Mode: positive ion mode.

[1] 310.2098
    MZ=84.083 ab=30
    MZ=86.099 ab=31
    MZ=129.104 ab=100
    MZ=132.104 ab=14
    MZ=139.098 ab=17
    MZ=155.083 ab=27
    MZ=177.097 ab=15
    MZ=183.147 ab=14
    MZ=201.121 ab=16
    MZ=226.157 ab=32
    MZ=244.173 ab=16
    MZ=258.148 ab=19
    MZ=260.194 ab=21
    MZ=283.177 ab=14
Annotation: No confident match or formula. RT = 196 s

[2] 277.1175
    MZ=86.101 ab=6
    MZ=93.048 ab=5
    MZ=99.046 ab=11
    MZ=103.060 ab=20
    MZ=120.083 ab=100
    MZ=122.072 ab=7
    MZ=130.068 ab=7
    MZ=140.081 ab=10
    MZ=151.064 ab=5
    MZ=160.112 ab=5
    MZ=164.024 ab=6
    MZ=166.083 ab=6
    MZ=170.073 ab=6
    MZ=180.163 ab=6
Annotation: Tentative composition C14H17N2O4+. Much of the strong signal is not assigned to this ion. RT = 199 s

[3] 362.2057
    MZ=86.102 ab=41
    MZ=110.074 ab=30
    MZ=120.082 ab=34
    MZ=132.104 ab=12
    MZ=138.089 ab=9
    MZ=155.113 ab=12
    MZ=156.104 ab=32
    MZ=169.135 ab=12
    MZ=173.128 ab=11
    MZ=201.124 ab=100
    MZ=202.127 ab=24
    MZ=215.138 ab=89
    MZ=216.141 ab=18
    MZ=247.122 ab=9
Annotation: Tentative composition C19H28N3O4+. RT = 199 s

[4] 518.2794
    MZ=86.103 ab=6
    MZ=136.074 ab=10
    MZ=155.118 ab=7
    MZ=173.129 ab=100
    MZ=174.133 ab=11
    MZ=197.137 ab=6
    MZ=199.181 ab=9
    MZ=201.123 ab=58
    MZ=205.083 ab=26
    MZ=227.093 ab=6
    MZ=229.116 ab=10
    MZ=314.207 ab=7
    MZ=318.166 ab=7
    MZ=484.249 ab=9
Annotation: Fragments with one fitting formula: 155.118 C8H15N2O+. RT = 200 s

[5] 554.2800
    MZ=86.101 ab=15
    MZ=110.073 ab=14
    MZ=116.070 ab=13 ion=C5H10NO2+
    MZ=120.082 ab=13
    MZ=161.092 ab=32 ion=C6H13N2O3+
    MZ=166.089 ab=42
    MZ=173.128 ab=100 ion=C8H17N2O2+
    MZ=174.134 ab=19
    MZ=189.087 ab=36 ion=C7H13N2O4+
    MZ=201.124 ab=51 ion=C9H17N2O3+
    MZ=267.133 ab=37 ion=C13H19N2O4+
    MZ=270.145 ab=25 ion=C12H20N3O4+
    MZ=318.143 ab=23 ion=C16H20N3O4+
    MZ=319.148 ab=13
Annotation: Ion C25H40N5O9+, likely [M+H]+ of C25H39N5O9; structure open. Estimated probability 0.84. RT = 202 s.
Chance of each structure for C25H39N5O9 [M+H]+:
- 7% CC(C)CC(NC(=O)C(N)CO)C(=O)NC(CO)C(=O)NC(C(=O)NC(Cc1ccccc1)C(=O)O)C(C)O (in silico)
- 4% CCC(C)C(NC(=O)C(N)CO)C(=O)NC(CO)C(=O)NC(C(=O)NC(Cc1ccccc1)C(=O)O)C(C)O (in silico)
- 89% not listed

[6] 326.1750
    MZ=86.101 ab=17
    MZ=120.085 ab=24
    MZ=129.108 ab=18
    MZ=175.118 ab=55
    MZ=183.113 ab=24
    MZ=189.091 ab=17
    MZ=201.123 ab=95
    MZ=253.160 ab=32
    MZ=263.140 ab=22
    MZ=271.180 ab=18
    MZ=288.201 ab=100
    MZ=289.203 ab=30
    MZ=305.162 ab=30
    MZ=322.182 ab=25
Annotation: Unknown. RT = 202 s

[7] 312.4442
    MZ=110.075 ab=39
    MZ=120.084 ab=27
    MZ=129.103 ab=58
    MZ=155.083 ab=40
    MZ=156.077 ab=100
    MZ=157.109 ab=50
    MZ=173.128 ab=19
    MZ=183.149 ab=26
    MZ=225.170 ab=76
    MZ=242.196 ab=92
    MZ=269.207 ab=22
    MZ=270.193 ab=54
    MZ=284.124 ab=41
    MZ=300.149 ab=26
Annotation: No annotation. RT = 203 s

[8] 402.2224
    MZ=86.101 ab=12
    MZ=110.074 ab=12
    MZ=120.081 ab=13 ion=C8H10N+
    MZ=129.102 ab=8 ion=C6H13N2O+
    MZ=143.117 ab=8 ion=C7H15N2O+
    MZ=173.129 ab=100 ion=C8H17N2O2+
    MZ=185.105 ab=13
    MZ=195.113 ab=8 ion=C10H15N2O2+
    MZ=199.181 ab=12 ion=C11H23N2O+
    MZ=201.123 ab=19 ion=C9H17N2O3+
    MZ=203.103 ab=7 ion=C8H15N2O4+ (loss of C10H17NO3)
    MZ=237.131 ab=30
    MZ=254.160 ab=39 ion=C10H24NO6+ (loss of C8H8N2O)
    MZ=373.240 ab=9
Annotation: Tentative composition C18H32N3O7+. Estimated probability 0.83. RT = 205 s

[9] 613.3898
    MZ=101.076 ab=25
    MZ=110.074 ab=26
    MZ=129.102 ab=25 ion=C6H13N2O+
    MZ=136.075 ab=37 ion=C8H10NO+
    MZ=181.097 ab=32 ion=C9H13N2O2+
    MZ=185.165 ab=68 ion=C10H21N2O+
    MZ=187.108 ab=95 ion=C8H15N2O3+
    MZ=188.111 ab=25
    MZ=197.133 ab=36 ion=C15H17+
    MZ=201.118 ab=27
    MZ=213.159 ab=100 ion=C11H21N2O2+
    MZ=215.144 ab=27 ion=C15H19O+
    MZ=288.152 ab=24 ion=C7H22N5O7+
    MZ=427.290 ab=44 ion=C21H39N4O5+ (loss of C8H14N2O3)
Annotation: Ion C29H53N6O8+, likely [M+H]+ of C29H52N6O8; structure open. Likely class: Polypeptides. A better scan would help confirm this. Estimated probability 0.82. RT = 207 s

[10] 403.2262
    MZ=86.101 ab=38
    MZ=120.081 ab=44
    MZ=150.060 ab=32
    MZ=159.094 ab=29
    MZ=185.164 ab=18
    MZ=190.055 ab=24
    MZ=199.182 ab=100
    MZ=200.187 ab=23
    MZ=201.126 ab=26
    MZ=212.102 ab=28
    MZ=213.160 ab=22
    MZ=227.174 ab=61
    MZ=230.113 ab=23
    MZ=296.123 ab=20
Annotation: Tentative composition C18H32N3O7+. What was isolated is the M+1 isotope of that ion. RT = 210 s

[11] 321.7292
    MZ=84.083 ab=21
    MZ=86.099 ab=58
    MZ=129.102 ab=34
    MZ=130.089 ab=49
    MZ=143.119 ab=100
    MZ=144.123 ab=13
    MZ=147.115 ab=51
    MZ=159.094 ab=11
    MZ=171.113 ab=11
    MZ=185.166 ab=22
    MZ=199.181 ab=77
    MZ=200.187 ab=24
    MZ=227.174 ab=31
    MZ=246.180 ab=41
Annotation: Unknown. RT = 211 s

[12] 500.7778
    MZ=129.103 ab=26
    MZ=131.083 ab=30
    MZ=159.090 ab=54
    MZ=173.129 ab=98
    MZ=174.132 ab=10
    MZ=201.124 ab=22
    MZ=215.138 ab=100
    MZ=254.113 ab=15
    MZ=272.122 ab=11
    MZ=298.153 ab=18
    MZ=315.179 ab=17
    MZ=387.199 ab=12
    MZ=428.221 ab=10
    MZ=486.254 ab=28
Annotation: No annotation. RT = 212 s

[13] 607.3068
    MZ=120.083 ab=89
    MZ=157.135 ab=88
    MZ=177.103 ab=98
    MZ=185.129 ab=92 ion=C9H17N2O2+
    MZ=201.087 ab=94
    MZ=205.098 ab=80
    MZ=219.099 ab=26 ion=C9H11N6O+
    MZ=242.149 ab=100 ion=C11H20N3O3+
    MZ=249.122 ab=30 ion=C13H17N2O3+
    MZ=277.118 ab=35
    MZ=334.141 ab=41
    MZ=361.219 ab=40 ion=C14H29N6O5+
    MZ=389.219 ab=22
    MZ=405.178 ab=31 ion=C19H25N4O6+
Annotation: Ion C28H43N6O9+, likely [M+H]+ of C28H42N6O9; structure open. Estimated probability 0.77. RT = 213 s.
Chance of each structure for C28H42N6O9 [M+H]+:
- 11% CC(C)CC(NC(=O)C(C)N)C(=O)NCC(=O)NC(Cc1ccccc1)C(=O)NC(CCC(=O)O)C(=O)NC(C)C(=O)O (in silico)
- 89% not listed

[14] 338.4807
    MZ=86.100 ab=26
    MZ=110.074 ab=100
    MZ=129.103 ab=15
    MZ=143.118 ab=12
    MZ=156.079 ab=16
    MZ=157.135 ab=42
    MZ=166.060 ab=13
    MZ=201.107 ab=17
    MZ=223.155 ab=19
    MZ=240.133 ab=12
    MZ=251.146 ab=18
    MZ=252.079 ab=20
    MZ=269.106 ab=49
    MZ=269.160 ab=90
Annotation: Fragments with one fitting formula: 129.103 C6H13N2O+. RT = 213 s

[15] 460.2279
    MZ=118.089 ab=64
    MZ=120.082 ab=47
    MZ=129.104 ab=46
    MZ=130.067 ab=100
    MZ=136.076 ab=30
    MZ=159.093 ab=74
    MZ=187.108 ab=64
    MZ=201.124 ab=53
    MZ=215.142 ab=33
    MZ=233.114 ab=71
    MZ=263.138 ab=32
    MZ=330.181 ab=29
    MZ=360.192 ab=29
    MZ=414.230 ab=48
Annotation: Fragments with one fitting formula: 136.076 C8H10NO+. Commonly read as 136.076 (tyrosine immonium), though other structures fit. RT = 214 s

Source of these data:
Species: Homo sapiens
Instrument: maXis
Preparation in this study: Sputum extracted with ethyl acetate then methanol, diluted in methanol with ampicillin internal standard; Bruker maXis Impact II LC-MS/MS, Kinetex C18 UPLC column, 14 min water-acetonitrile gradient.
Sample metadata: material: sputum; clinical group: cystic fibrosis; method: Bruker maXis Impact II, C18 reversed-phase LC-MS/MS; extract: ethyl acetate and methanol
Project: Longitudinal CF Sputum Samples
